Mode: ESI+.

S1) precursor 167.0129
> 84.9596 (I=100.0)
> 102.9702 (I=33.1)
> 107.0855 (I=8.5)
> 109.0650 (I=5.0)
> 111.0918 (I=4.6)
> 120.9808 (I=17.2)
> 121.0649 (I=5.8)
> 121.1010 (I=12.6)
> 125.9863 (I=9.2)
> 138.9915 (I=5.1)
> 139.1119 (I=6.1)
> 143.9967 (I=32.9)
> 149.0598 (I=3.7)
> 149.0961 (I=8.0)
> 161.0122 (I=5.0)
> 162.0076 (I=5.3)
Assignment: Likely inorganic or metal-containing ion. A better scan would help confirm this. tR 15.7 min.

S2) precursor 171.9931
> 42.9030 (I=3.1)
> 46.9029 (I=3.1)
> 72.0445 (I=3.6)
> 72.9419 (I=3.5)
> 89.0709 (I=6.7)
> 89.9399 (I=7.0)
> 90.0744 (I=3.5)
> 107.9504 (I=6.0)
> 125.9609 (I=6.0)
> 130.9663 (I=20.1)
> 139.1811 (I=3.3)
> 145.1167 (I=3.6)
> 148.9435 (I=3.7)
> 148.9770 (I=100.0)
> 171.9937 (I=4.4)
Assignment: Likely inorganic or metal-containing ion. tR 15.7 min.

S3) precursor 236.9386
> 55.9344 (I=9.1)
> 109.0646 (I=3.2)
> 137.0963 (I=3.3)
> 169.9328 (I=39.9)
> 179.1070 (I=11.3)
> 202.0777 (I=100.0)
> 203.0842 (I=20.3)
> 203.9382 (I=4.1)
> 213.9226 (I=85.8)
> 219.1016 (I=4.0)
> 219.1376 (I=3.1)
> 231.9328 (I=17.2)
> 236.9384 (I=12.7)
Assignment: Likely inorganic or metal-containing ion. tR 15.8 min.

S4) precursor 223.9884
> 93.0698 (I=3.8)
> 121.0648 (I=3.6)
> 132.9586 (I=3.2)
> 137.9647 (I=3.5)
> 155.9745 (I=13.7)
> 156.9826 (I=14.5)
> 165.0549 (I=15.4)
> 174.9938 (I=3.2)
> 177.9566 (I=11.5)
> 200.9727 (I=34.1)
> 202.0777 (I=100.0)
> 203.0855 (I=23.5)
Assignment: Likely metal adduct ion. tR 15.8 min.

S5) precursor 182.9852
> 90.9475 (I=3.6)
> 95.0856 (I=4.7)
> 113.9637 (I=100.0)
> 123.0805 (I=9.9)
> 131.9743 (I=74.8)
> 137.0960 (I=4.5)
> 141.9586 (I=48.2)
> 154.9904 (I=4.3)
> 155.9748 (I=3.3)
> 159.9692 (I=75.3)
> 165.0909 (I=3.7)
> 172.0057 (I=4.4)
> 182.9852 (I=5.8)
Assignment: Likely inorganic or metal-containing ion. tR 15.8 min.

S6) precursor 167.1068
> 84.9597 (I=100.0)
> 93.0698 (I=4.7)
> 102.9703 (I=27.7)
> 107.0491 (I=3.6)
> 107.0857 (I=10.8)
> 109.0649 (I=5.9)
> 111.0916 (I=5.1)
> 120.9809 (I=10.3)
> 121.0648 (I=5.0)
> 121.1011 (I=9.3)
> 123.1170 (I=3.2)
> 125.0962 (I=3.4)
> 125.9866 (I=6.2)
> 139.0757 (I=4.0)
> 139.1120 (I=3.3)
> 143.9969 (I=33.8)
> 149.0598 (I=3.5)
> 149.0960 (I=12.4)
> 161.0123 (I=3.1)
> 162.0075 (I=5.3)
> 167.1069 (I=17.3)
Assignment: Tentative composition C10H15O2+. Some main peaks are unassigned, so the spectrum may be mixed. tR 15.8 min.

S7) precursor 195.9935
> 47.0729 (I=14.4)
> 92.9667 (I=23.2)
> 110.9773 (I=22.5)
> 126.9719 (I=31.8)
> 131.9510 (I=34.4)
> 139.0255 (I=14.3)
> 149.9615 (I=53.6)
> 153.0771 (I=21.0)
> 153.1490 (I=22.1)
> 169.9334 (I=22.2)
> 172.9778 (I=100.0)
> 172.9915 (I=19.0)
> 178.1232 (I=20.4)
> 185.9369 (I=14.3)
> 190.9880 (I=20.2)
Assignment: Likely inorganic or metal-containing ion. tR 15.8 min.

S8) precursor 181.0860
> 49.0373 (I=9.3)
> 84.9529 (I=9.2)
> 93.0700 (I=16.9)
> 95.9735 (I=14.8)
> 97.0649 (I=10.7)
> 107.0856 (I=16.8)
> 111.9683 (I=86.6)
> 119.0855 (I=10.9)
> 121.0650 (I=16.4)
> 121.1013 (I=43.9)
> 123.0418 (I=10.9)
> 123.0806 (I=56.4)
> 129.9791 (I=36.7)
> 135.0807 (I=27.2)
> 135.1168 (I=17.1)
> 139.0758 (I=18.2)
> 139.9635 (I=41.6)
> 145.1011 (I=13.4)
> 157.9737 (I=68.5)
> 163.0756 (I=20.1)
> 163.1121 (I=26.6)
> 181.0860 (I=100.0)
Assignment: Composition C10H13O3+; not identified further. tR 15.8 min.

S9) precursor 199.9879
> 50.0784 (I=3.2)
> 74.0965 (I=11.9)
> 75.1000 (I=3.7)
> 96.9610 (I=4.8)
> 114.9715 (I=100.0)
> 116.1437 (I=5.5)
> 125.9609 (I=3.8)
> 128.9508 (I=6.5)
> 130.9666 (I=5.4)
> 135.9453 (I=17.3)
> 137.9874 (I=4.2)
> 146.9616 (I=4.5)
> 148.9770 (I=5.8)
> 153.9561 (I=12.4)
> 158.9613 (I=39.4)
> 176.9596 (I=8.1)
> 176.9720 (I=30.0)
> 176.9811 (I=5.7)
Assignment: Likely inorganic or metal-containing ion. tR 15.9 min.

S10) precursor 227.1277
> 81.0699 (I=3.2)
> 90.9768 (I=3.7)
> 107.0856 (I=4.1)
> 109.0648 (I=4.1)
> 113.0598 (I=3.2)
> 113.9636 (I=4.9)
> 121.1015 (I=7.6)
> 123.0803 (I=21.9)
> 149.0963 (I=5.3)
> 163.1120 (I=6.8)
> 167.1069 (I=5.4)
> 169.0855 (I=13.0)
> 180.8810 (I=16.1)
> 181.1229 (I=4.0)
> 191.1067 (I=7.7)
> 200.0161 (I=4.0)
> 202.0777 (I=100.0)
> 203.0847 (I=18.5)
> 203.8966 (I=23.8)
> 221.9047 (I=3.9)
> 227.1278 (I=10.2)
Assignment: Ion C12H19O4+, likely [M+H]+ of C12H18O4; structure open. Some main peaks are unassigned, so the spectrum may be mixed. tR 15.9 min.

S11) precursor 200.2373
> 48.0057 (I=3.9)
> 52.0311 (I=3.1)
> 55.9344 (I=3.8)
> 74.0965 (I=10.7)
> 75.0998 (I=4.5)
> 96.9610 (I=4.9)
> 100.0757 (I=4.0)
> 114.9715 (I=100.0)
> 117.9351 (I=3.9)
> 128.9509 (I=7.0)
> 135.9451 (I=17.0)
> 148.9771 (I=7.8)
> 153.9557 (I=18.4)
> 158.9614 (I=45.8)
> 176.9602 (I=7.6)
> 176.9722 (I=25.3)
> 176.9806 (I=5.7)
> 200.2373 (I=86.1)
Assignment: Tentative composition C13H30N+. This spectrum alone may not be enough to confirm it. Some main peaks are unassigned, so the spectrum may be mixed. tR 15.9 min.

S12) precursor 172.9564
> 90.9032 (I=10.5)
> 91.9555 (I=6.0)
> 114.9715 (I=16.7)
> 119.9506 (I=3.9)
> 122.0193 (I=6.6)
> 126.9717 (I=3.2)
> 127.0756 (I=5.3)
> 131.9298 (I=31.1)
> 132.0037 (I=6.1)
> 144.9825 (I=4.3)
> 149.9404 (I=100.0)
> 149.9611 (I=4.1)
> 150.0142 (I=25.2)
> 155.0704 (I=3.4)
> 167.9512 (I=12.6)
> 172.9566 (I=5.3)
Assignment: Likely inorganic or metal-containing ion. tR 15.9 min.

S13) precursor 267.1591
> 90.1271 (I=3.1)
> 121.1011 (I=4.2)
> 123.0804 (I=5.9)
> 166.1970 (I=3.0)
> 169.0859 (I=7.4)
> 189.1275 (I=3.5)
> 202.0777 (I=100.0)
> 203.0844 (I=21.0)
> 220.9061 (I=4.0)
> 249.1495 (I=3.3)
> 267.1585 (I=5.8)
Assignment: Tentative composition C15H23O4+. This spectrum alone may not be enough to confirm it. Some main peaks are unassigned, so the spectrum may be mixed. tR 15.9 min.

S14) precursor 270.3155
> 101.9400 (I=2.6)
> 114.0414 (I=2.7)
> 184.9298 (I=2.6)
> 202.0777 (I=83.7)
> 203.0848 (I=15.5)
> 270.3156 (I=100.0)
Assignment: Composition C18H40N+; not identified further. A better scan would help confirm this. tR 16.0 min.

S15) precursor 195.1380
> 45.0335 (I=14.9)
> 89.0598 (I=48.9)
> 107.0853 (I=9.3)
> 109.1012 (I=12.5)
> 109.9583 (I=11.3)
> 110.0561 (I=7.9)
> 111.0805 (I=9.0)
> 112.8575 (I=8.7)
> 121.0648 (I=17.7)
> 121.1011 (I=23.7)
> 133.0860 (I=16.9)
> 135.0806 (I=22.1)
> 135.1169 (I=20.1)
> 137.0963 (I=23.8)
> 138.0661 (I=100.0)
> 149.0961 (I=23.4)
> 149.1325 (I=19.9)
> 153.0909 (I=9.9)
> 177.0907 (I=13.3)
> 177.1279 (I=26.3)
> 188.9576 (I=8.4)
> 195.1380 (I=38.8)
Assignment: Ion C12H19O2+, likely [M+H]+ of C12H18O2; structure open. tR 16.0 min.
Assigned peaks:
  45.0335 C2H5O+
  107.0853 C8H11+
  109.1012 C8H13+
  111.0805 C7H11O+
  121.0648 C8H9O+
  121.1011 C9H13+
  135.0806 C9H11O+
  135.1169 C10H15+
  137.0963 C9H13O+
  149.0961 C10H13O+
  149.1325 C11H17+
  153.0909 C9H13O2+
  177.1279 C12H17O+
  195.1380 C12H19O2+ precursor

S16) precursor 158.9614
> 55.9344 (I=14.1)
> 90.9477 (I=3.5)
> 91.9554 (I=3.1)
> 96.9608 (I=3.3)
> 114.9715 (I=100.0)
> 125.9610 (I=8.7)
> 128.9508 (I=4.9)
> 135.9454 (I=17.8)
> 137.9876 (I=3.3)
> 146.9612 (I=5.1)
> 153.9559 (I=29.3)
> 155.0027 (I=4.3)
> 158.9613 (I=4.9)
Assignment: Likely inorganic or metal-containing ion. tR 16.1 min.

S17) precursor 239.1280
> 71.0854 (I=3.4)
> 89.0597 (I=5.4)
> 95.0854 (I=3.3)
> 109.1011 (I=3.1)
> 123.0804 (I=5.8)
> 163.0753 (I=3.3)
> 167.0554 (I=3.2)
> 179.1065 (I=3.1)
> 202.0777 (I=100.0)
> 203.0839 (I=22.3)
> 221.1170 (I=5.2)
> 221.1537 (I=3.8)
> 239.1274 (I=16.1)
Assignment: Tentative composition C13H19O4+. This spectrum alone may not be enough to confirm it. Some main peaks are unassigned, so the spectrum may be mixed. tR 16.1 min.

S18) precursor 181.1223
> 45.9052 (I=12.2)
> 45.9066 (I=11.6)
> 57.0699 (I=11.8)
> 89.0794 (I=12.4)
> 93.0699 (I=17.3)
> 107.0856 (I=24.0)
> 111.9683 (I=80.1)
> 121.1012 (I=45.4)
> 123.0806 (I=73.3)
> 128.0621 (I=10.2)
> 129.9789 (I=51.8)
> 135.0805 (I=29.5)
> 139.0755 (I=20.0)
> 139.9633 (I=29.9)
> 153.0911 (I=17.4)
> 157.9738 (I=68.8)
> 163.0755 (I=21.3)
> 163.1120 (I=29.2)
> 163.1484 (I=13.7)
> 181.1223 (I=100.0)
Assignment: Ion C11H17O2+, likely [M+H]+ of C11H16O2; structure open. tR 16.1 min.

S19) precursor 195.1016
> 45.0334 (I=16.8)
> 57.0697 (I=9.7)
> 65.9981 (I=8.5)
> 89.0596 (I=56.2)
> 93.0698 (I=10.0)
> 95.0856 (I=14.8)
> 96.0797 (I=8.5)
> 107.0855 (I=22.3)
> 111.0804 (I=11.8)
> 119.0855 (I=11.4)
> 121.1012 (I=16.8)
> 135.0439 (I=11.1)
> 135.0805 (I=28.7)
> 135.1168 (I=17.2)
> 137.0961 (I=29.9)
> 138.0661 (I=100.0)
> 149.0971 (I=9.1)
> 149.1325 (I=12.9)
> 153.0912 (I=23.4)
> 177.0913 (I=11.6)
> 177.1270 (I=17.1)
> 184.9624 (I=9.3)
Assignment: Ion C11H15O3+, likely [M+H]+ of C11H14O3; structure open. tR 16.1 min.
Assigned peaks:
  45.0334 C2H5O+
  57.0697 C4H9+
  93.0698 C7H9+
  95.0856 C7H11+
  107.0855 C8H11+
  111.0804 C7H11O+
  119.0855 C9H11+
  121.1012 C9H13+
  135.0439 C8H7O2+
  135.0805 C9H11O+
  137.0961 C9H13O+
  153.0912 C9H13O2+
  177.0913 C11H13O2+

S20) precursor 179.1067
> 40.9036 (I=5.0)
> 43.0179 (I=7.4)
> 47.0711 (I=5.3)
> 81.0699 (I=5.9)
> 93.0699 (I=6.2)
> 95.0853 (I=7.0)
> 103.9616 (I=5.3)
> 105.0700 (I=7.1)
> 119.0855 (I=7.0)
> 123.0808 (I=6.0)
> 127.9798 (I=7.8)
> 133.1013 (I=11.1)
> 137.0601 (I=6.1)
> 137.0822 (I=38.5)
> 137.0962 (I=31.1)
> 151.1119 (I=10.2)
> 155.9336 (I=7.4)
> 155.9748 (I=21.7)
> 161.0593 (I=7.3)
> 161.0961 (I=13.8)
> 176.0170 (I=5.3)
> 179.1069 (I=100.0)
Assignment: Composition C11H15O2+; not identified further. tR 16.1 min.
Assigned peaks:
  43.0179 C2H3O+
  81.0699 C6H9+
  93.0699 C7H9+
  95.0853 C7H11+
  105.0700 C8H9+
  119.0855 C9H11+
  133.1013 C10H13+
  137.0601 C8H9O2+
  137.0962 C9H13O+
  151.1119 C10H15O+
  161.0961 C11H13O+
  179.1069 C11H15O2+ precursor

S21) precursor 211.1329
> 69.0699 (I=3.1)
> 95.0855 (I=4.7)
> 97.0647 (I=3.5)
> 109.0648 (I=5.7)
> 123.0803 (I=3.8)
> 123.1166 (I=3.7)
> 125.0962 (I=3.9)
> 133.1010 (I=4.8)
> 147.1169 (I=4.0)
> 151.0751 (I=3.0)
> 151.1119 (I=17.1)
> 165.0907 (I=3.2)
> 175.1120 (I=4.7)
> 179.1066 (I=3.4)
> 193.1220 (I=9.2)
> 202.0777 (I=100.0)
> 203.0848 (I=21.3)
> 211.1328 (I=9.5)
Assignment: Ion C12H19O3+, likely [M+H]+ of C12H18O3; structure open. Some main peaks are unassigned, so the spectrum may be mixed. tR 16.1 min.

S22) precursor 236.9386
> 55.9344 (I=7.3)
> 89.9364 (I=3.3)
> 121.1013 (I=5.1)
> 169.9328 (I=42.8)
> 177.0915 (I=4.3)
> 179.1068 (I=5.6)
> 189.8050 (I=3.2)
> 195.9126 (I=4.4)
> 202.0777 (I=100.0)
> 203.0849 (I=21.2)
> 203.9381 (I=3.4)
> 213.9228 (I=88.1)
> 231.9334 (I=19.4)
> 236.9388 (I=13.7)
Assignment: Likely inorganic or metal-containing ion. tR 16.2 min.

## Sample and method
Mass spectrometer: Orbitrap Exploris 480
Run type: blank
Method: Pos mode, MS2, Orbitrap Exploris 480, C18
Data set: DOM Interlab Ring Trial LCMS - Lab 26
